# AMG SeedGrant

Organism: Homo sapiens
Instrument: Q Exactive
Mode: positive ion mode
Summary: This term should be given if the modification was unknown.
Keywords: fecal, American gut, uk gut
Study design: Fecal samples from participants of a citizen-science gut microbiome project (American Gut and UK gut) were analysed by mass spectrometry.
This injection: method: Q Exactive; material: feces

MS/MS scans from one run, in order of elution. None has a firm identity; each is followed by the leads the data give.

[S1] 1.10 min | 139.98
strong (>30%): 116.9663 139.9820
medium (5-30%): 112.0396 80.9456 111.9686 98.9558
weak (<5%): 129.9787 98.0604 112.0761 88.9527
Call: Likely inorganic or metal-containing ion. (p = 0.80)

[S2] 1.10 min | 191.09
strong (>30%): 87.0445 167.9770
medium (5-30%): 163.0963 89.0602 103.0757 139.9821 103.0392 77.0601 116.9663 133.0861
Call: Low-mass fragments fit 103.0757 C5H11O2+, 103.0392 C4H7O3+, 89.0602 C4H9O2+, 87.0445 C4H7O2+, 77.0601 C3H9O2+. Possible markers: 89.0602 (polyethylene glycol unit).

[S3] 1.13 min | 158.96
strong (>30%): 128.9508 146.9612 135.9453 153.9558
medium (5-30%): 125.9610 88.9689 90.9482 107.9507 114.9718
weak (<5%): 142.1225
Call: Likely inorganic or metal-containing ion. (p = 0.80)

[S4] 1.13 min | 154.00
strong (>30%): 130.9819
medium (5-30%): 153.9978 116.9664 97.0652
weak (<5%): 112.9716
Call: Likely inorganic or metal-containing ion. (p = 0.80)

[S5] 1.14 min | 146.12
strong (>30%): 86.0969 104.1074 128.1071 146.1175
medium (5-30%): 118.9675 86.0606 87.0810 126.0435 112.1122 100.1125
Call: Low-mass fragments fit 87.0810 C5H11O+, 86.0969 C5H12N+, 86.0606 C4H8NO+. Possible markers: 86.0969 (leucine or isoleucine immonium).

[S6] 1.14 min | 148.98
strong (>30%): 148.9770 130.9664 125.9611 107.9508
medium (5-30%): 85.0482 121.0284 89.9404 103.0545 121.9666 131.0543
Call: Likely inorganic or metal-containing ion. A better scan would help confirm this. (p = 0.78)

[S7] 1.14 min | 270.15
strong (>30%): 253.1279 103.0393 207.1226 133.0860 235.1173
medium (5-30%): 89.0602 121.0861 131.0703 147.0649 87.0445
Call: Low-mass fragments fit 121.0861 C5H13O3+, 89.0602 C4H9O2+, 87.0445 C4H7O2+. Possible markers: 89.0602 (polyethylene glycol unit).

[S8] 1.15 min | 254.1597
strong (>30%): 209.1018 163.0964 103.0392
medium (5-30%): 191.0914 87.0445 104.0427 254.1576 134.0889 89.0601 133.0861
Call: Low-mass fragments fit 89.0601 C4H9O2+.
